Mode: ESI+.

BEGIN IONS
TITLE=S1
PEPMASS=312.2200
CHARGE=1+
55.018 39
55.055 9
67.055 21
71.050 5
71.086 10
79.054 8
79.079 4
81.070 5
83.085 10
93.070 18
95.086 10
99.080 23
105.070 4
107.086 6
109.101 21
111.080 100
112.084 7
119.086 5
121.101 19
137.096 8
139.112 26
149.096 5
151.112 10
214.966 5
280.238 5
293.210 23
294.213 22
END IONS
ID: By mass alone: 121.101 C9H13+, 111.080 C7H11O+, 109.101 C8H13+, 107.086 C8H11+, 99.080 C6H11O+, 95.086 C7H11+, 93.070 C7H9+, 83.085 C6H11+, 81.070 C6H9+, 79.054 C6H7+, 71.086 C5H11+, 67.055 C5H7+, 55.055 C4H7+, 55.018 C3H3O+. Formula: undetermined. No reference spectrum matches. It comes off at 4.7 min.

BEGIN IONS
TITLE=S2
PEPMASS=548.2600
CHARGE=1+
53.048 4
55.018 10 C3H3O+
57.034 10 C3H5O+
67.055 9 C5H7+
79.055 8 C6H7+
81.070 9 C6H9+
93.070 8 C7H9+
95.049 12 C6H7O+
95.086 10 C7H11+
96.079 5
111.869 6
129.055 100 C6H9O3+
137.060 26 C8H9O2+
141.900 5
155.976 6
197.081 9 C10H13O4+
206.034 6
315.196 13 C20H27O3+
407.243 20 C23H35O6+ (C2H8NO4P lost)
END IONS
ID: Best ion formula, uncertain: C25H43NO10P+. It comes off at 4.8 min.

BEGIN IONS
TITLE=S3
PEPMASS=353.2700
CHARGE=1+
55.055 18 C4H7+
67.055 66 C5H7+
69.070 39 C5H9+
71.086 20 C5H11+
79.055 30 C6H7+
81.070 76 C6H9+
83.086 17 C6H11+
85.101 41 C6H13+
91.054 20 C7H7+
93.070 42 C7H9+
95.085 66 C7H11+
97.101 26 C7H13+
99.080 18 C6H11O+
105.070 17 C8H9+
107.086 39 C8H11+
109.101 38 C8H13+
113.096 35 C7H13O+
119.085 17 C9H11+
121.101 34 C9H13+
123.116 13 C9H15+
125.096 13 C8H13O+
131.085 16 C10H11+
133.101 34 C10H13+
135.117 37 C10H15+
147.117 14 C11H15+
149.133 19 C11H17+
153.128 14 C10H17O+
161.133 13 C12H17+ (C9H20O4 lost)
163.148 15 C12H19+ (C9H18O4 lost)
173.132 14 C13H17+ (C8H20O4 lost)
261.221 23 C18H29O+ (C3H8O3 lost)
276.232 17
277.216 16 C18H29O2+ (C3H8O2 lost)
279.231 29 C18H31O2+ (C3H6O2 lost)
294.242 100
353.270 36 C21H37O4+ (precursor)
END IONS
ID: Ion formula C21H37O4+; adduct and structure open. It comes off at 4.8 min.

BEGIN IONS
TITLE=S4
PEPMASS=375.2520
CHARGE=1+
55.018 9 C3H3O+
55.055 9 C4H7+
57.034 10 C3H5O+
67.055 5 C5H7+
77.891 5
78.053 6
81.070 8 C6H9+
91.054 11 C7H7+
93.070 11 C7H9+
95.086 8 C7H11+
99.081 6 C6H11O+
105.070 13 C8H9+
107.049 6 C7H7O+
109.065 6 C7H9O+
119.086 10 C9H11+
129.055 100 C6H9O3+
131.086 11 C10H11+
139.075 10 C8H11O2+
141.117 6
143.085 7 C11H11+
145.101 12 C11H13+
181.102 6 C14H13+ (C9H22O4 lost)
185.132 8 C14H17+ (C9H18O4 lost)
187.983 7
199.114 7
227.990 8
261.013 6
283.206 9 C20H27O+ (C3H8O3 lost)
344.824 6
375.255 29 C23H35O4+ (precursor)
END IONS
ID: A weak lead: MG 20:5;O, C23H36O5, [M+H-H2O]+. It comes off at 4.8 min.

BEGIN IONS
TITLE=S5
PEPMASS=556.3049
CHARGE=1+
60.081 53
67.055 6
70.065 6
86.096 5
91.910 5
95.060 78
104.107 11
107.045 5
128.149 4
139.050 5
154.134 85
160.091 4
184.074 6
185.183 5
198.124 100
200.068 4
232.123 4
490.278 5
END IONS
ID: By mass alone: 154.134 C8H16N3+, 104.107 C5H14NO+, 95.060 C5H7N2+, 70.065 C4H8N+, 67.055 C5H7+, 60.081 C3H10N+. Formula: undetermined. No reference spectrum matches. It comes off at 4.6 min.

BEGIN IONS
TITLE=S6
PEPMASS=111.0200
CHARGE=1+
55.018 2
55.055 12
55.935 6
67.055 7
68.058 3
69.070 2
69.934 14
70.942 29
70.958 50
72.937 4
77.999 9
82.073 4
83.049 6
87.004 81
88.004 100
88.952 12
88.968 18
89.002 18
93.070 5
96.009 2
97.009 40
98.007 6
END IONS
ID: Formula: undetermined. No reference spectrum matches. It comes off at 4.8 min.

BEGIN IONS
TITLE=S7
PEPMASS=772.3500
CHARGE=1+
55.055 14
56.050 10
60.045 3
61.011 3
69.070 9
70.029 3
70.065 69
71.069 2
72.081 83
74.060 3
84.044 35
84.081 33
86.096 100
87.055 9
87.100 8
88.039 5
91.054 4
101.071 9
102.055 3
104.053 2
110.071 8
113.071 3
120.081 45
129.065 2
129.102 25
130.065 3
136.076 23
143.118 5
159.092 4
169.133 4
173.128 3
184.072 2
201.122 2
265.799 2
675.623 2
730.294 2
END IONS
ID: By mass alone: 136.076 C8H10NO+, 129.102 C6H13N2O+, 120.081 C8H10N+, 110.071 C5H8N3+, 101.071 C4H9N2O+, 87.055 C3H7N2O+, 86.096 C5H12N+, 84.081 C5H10N+, 84.044 C4H6NO+, 72.081 C4H10N+, 70.065 C4H8N+, 69.070 C5H9+, 56.050 C3H6N+, 55.055 C4H7+. Possible markers: 136.076 (tyrosine immonium), 120.081 (phenylalanine immonium), 84.081 (lysine or pipecolate immonium). Formula: undetermined. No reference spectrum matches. It comes off at 4.6 min.

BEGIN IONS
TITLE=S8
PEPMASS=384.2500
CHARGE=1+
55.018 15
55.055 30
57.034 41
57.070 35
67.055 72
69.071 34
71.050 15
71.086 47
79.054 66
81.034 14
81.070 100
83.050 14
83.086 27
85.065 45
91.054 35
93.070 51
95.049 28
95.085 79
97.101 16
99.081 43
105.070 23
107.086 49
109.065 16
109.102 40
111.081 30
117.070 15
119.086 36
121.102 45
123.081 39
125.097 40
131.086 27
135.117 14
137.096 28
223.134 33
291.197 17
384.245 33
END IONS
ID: By mass alone: 137.096 C9H13O+, 135.117 C10H15+, 131.086 C10H11+, 125.097 C8H13O+, 123.081 C8H11O+, 121.102 C9H13+, 119.086 C9H11+, 117.070 C9H9+, 111.081 C7H11O+, 109.102 C8H13+, 109.065 C7H9O+, 107.086 C8H11+, 105.070 C8H9+, 99.081 C6H11O+, 97.101 C7H13+, 95.085 C7H11+, 95.049 C6H7O+, 93.070 C7H9+, 91.054 C7H7+, 85.065 C5H9O+, 83.086 C6H11+, 83.050 C5H7O+, 81.070 C6H9+, 81.034 C5H5O+, 79.054 C6H7+, 71.086 C5H11+, 71.050 C4H7O+, 67.055 C5H7+, 57.070 C4H9+, 55.018 C3H3O+. Possible markers: 91.054 (benzyl or tropylium). Formula: undetermined. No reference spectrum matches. It comes off at 4.5 min.

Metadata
Source: Mus musculus
Mass spectrometer: Q Exactive
Sex: female
Material: kidney
Method: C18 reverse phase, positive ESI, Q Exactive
Extract: methanol-water (1:1)
Data set: ABX 3D Mouse Plates 17-21
